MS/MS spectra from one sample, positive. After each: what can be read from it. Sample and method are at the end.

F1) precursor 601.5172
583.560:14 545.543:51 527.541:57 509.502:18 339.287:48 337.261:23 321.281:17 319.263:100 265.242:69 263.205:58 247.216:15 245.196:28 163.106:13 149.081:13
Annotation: Tentative composition C39H69O4+. Observed at 70.5 min.

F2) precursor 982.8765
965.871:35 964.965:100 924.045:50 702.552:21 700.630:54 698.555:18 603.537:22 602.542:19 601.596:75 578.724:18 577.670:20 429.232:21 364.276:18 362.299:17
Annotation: Tentative composition C63H116NO6+. Observed at 70.3 min.

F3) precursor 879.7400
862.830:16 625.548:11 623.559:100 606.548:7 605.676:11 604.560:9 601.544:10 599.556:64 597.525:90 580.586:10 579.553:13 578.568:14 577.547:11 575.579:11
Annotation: C55H100NaO6+; most likely C55H100O6 as [M+Na]+. No structure assigned. Likely class: Glycerolipids. A better scan would help confirm this. Estimated probability 0.92. Observed at 70.4 min.
Annotated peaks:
575.579 C39H75O2+
579.553 C41H71O+

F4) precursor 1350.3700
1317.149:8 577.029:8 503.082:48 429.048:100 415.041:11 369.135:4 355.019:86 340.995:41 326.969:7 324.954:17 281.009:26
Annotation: Reads as siloxane background ion. A better scan would help confirm this. Estimated probability 0.93. Observed at 70.1 min.

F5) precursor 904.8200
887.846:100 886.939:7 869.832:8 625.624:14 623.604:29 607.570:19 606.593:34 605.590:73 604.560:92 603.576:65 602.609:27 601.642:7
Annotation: Tentative composition C57H108NO6+. The selected precursor is its M+2 isotope peak. Observed at 70.3 min.

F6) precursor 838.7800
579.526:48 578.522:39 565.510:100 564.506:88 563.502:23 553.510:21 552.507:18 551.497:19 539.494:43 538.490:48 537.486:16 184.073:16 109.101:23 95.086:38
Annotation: Small ions: 109.101 C8H13+, 95.086 C7H11+. Observed at 70.5 min.

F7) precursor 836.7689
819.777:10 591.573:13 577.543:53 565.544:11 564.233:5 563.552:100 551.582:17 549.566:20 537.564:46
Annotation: Composition C52H102NO6+; not identified further. A better scan would help confirm this. Observed at 70.4 min.

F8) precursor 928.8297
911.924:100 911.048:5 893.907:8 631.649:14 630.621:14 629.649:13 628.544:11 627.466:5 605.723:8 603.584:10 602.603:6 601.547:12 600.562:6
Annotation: Tentative composition C59H110NO6+. Some main peaks are unassigned, so the spectrum may be mixed. Observed at 70.3 min.

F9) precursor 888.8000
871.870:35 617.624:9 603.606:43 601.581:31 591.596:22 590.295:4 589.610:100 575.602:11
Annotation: Tentative composition C56H106NO6+. Observed at 70.5 min.

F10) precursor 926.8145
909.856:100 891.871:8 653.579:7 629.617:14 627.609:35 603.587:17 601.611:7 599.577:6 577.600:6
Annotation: Composition C59H108NO6+; not identified further. A better scan would help confirm this. Some main peaks are unassigned, so the spectrum may be mixed. Observed at 70.6 min.

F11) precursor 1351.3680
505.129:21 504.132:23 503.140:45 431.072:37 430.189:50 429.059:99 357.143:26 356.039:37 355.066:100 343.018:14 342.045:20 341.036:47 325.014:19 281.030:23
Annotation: Reads as siloxane background ion. A better scan would help confirm this. Estimated probability 0.93. Observed at 70.1 min.

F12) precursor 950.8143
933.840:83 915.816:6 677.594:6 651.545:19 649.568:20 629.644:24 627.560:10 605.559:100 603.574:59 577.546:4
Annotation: Tentative composition C61H108NO6+. Observed at 70.5 min.

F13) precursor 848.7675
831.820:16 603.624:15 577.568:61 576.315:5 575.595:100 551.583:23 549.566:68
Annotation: Composition C53H102NO6+; not identified further. A better scan would help confirm this. Observed at 70.1 min.

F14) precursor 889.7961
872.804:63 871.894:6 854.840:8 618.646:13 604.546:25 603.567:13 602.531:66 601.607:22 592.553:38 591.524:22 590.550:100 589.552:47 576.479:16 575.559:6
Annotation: Tentative composition C55H105N2O6+. Another ion of the same compound would help confirm this. Estimated probability 0.78. Observed at 70.4 min.
Annotated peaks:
589.552 C34H73N2O5+
590.550 C38H72NO3+
591.524 C37H69NO4+•
602.531 C39H70O4+•
603.567 C35H75N2O5+
604.546 C39H72O4+•

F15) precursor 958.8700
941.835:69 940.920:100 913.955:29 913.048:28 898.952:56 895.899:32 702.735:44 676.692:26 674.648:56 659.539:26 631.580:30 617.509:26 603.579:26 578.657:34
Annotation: Tentative composition C61H114NO6+. The selected precursor is its M+2 isotope peak. Observed at 70.4 min.

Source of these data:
Sample origin: Mus musculus
Mass spectrometer: LTQ Orbitrap Velos
Preparation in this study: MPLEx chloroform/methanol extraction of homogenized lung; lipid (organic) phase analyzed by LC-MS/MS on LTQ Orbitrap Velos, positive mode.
Run details: method: lipidomics LC-MS/MS positive mode, LTQ Orbitrap Velos; material: lung; time: 1 days
Dataset: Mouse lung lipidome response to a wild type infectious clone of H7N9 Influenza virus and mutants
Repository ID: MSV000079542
